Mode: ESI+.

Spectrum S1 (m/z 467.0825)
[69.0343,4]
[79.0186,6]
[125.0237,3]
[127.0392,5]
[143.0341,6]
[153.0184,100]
[M+H-H2O]+ of C20H20O14; a weak lead is O=C(OCC1OC(OC(=O)c2cc(O)c(O)c(O)c2)C(O)C(O)C1O)c1cc(O)c(O)c(O)c1 or something close to it. Likely class: Benzene and substituted derivatives. Estimated probability 0.57. CE 27.5.
Chance of each structure for C20H20O14 [M+H-H2O]+: Hamamelitannin, O=C(OCC1OC(O)C(O)(COC(=O)c2cc(O)c(O)c(O)c2)C1O)c1cc(O)c(O)c(O)c1 (0.10); O=C(OCC1OC(O)C(OC(=O)c2cc(O)c(O)c(O)c2)C(O)C1O)c1cc(O)c(O)c(O)c1 (0.09); O=C(OCC1OC(OC(=O)c2cc(O)c(O)c(O)c2)C(O)C(O)C1O)c1cc(O)c(O)c(O)c1 (0.08); O=CC(O)C(O)C(OC(=O)c1cc(O)c(O)c(O)c1)C(O)COC(=O)c1cc(O)c(O)c(O)c1 (0.06); O=C(OCC1OC(O)C(O)C(OC(=O)c2cc(O)c(O)c(O)c2)C1O)c1cc(O)c(O)c(O)c1 (0.04); other (0.63)

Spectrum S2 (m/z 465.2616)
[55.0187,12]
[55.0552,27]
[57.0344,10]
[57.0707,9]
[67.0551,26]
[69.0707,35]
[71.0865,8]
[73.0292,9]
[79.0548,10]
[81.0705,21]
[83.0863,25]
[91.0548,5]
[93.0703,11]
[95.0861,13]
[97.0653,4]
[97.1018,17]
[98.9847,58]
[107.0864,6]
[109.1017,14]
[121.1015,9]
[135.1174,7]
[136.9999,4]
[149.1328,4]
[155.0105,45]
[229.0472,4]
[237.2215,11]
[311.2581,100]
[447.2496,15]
Tentatively the lipid LPG 16:1 (C22H43O9P, [M+H-H2O]+). Estimated probability 0.58. CE 27.5.

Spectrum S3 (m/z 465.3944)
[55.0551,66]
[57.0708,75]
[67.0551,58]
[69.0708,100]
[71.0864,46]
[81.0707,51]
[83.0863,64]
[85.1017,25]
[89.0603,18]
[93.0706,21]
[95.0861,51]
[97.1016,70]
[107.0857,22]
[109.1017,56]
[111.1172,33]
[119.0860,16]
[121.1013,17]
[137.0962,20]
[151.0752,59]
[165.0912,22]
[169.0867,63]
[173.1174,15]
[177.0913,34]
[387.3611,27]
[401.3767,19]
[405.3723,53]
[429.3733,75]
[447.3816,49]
C29H53O4+; most likely C29H52O4 as [M+H]+. No structure assigned. Estimated probability 0.84. CE 27.5.
Chance of each structure for C29H52O4 [M+H]+: CC(=O)C1(O)C(C)=C(C)C(=O)C1(O)CCC(C)CCCC(C)CCCC(C)CCCC(C)C (in silico) (0.04); CC1=C(C)C(O)(C(C)O)C2(CCC(C)(CCCC(C)CCCC(C)CCCC(C)C)O2)C1=O (in silico) (0.04); CC1=C(C)C(=O)C(C)(O)C(CCC(C)(O)CCCC(C)CCCC(C)CCCC(C)C)C1=O (in silico) (0.03); other (0.89)

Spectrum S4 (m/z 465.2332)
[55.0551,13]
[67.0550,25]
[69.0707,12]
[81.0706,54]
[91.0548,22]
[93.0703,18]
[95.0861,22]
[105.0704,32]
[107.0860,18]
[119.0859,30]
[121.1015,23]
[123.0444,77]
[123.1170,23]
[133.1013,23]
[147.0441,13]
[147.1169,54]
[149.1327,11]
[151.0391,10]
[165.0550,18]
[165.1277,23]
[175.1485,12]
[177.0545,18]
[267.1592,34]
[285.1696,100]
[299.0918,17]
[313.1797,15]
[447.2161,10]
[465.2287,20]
C21H37O11+; most likely C21H36O11 as [M+H]+. No structure assigned. Estimated probability 0.85. CE 27.5.

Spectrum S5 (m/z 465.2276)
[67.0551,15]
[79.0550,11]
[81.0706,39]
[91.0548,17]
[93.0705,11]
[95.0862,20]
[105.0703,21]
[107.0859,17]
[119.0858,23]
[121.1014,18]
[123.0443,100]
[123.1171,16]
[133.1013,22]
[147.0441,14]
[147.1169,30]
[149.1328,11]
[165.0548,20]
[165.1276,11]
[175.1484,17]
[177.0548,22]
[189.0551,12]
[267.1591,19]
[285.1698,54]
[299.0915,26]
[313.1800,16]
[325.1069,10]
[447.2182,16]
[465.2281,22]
Best ion formula, uncertain: C28H33O6+. Estimated probability 0.71. CE 27.5.

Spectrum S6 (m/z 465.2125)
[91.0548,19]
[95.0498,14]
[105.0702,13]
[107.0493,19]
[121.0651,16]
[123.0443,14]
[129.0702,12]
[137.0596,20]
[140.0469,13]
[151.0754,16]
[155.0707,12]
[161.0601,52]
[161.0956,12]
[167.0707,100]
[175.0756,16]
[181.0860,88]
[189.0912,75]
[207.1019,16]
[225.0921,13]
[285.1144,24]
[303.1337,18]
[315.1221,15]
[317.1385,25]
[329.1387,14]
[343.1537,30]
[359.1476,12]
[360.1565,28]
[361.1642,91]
C24H33O9+; most likely C24H32O9 as [M+H]+. No structure assigned. Estimated probability 0.75. CE 27.5.

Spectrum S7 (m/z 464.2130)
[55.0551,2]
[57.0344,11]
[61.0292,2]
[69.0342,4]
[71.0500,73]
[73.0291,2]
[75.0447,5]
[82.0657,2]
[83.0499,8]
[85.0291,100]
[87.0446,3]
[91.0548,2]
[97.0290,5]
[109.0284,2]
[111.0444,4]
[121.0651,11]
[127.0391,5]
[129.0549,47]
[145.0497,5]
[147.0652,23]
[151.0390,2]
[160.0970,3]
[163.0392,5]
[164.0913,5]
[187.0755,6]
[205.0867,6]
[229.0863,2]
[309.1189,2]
[M+NH4]+ of C20H30O11; a weak lead is CC1OC(OCC2OC(OCCc3ccc(O)cc3)C(O)C(O)C2O)C(O)C(O)C1O or something close to it. Likely class: Organooxygen compounds. Estimated probability 0.51. CE 27.5.
Chance of each structure for C20H30O11 [M+NH4]+: crosatoside B, CC1OC(OC2C(OCCc3ccc(O)cc3)OC(CO)C(O)C2O)C(O)C(O)C1O (0.08); CC1OC(OCC2OC(Oc3ccc(CCO)cc3)C(O)C(O)C2O)C(O)C(O)C1O (0.07); CC1OC(OCC2OC(OCCc3ccc(O)cc3)C(O)C(O)C2O)C(O)C(O)C1O (0.05); other (0.80)

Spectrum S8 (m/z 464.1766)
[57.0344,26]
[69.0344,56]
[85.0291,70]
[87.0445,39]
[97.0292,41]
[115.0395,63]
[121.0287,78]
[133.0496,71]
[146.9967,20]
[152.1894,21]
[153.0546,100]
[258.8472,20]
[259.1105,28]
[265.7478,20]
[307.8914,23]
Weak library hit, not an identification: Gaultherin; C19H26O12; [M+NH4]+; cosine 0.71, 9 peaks. No formula scored well. Small ions: 153.0546 C8H9O3+, 133.0496 C5H9O4+, 115.0395 C5H7O3+. CE 27.5.

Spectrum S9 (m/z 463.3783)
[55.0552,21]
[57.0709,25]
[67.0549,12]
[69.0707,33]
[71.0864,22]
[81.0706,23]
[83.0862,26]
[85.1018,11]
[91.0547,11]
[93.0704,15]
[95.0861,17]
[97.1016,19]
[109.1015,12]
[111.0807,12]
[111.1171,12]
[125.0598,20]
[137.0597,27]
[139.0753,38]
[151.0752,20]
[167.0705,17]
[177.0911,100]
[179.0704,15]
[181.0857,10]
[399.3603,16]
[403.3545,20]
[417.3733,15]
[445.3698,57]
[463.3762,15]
C29H51O4+; most likely C29H50O4 as [M+H]+. No structure assigned. Estimated probability 0.86. CE 27.5.
Chance of each structure for C29H50O4 [M+H]+: CC1=C(C)C(=O)C2(CCC(C)(O)CCCC(C)CCCC(C)CCCC(C)C)OC2(C)C1=O (0.12); Alpha-Tocospiro A, CC(=O)C1(O)C(C)=C(C)C(=O)C12CCC(C)(CCCC(C)CCCC(C)CCCC(C)C)O2 (0.08); CC1=C(CCC(C)(O)CCCC(C)CCCC(C)CCCC(C)C)C(=O)C2(C)OC2(C)C1=O (0.08); CC(=O)C12OC(C)(CCCC(C)CCCC(C)CCCC(C)C)CCC1(O)C(=O)C(C)=C2C (0.06); CC1=C(C)C(=O)C2(CCC(C)(CCCC(C)CCCC(C)CCCC(C)C)O2)C(C)(O)C1=O (0.04); other (0.62)

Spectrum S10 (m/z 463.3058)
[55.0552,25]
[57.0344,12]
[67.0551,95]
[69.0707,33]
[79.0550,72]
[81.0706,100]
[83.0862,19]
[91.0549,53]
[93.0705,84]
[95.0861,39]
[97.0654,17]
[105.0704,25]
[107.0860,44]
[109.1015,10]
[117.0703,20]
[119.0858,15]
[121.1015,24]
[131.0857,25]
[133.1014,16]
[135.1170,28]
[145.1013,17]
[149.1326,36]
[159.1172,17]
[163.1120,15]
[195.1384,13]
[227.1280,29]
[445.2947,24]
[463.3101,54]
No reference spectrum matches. No formula scored well. Precursor loses H2O to 445.2947. Small ions: 107.0860 C8H11+, 93.0705 C7H9+, 91.0549 C7H7+. CE 27.5.

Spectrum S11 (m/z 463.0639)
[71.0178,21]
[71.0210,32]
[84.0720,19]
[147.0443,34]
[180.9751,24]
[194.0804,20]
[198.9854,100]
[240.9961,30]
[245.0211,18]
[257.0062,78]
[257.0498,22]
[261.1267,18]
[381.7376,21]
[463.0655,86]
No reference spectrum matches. Ranked ion formulas (unconfirmed): C22H16NaO10+, score 0.54. Top candidate: [M+Na]+ of C22H16O10. CE 27.5.

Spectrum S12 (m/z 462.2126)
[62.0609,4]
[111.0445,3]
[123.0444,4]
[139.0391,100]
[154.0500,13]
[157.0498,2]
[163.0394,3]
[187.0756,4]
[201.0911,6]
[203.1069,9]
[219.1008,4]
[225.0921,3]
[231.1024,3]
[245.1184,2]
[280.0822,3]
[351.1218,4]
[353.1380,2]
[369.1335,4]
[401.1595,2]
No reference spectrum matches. No formula scored well. Small ions: 154.0500 C7H8NO3+, 139.0391 C7H7O3+. CE 27.5.

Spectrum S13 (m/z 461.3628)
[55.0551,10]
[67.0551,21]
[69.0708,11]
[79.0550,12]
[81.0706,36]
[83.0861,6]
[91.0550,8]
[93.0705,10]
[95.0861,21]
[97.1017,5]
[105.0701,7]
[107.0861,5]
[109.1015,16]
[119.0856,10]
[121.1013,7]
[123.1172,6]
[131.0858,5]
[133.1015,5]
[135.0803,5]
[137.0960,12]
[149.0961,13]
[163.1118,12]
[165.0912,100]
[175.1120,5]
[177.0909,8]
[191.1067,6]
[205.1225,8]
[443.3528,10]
[M+H]+ of C29H48O4; a weak lead is 13'-carboxy-alpha-tocopherol, Cc1c(C)c2c(c(C)c1O)CCC(C)(CCCC(C)CCCC(C)CCCC(C)C(=O)O)O2 or something close to it. Estimated probability 0.53. CE 27.5.
Chance of each structure for C29H48O4 [M+H]+: 13'-carboxy-alpha-tocopherol, Cc1c(C)c2c(c(C)c1O)CCC(C)(CCCC(C)CCCC(C)CCCC(C)C(=O)O)O2 (0.53); other (0.47)

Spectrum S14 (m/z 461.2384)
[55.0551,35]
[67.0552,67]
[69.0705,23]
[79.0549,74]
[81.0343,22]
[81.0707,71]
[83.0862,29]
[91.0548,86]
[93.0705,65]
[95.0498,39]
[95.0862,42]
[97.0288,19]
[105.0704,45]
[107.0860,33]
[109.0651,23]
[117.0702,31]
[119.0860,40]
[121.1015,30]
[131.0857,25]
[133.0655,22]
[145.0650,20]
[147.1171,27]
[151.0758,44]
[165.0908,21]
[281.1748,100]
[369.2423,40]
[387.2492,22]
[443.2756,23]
C22H37O10+; most likely C22H36O10 as [M+H]+. No structure assigned. Estimated probability 0.77. CE 27.5.

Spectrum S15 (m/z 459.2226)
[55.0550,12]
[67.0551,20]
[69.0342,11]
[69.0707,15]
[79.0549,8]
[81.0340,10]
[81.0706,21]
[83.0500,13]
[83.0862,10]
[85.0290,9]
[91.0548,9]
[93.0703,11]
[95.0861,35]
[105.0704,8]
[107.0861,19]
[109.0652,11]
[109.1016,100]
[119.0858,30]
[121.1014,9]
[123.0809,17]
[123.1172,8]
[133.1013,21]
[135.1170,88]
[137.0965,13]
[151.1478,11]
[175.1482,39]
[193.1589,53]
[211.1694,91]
[M+H]+ of C22H34O10; a weak lead is CC1=CC(=O)CC(C)(C)C1CCC(C)OC1OC(COC(=O)CC(=O)O)C(O)C(O)C1O or something close to it. Likely class: Fatty Acyls. Estimated probability 0.67. CE 27.5.
Chance of each structure for C22H34O10 [M+H]+: CC1=CC(=O)CC(C)(C)C1CCC(C)OC1OC(COC(=O)CC(=O)O)C(O)C(O)C1O (0.67); other (0.33)

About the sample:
Source given for the study: Saraca dives
Instrument: Q Exactive
Study: Reference metabolome of Saraca dives, several tissues, redundant spectra removed
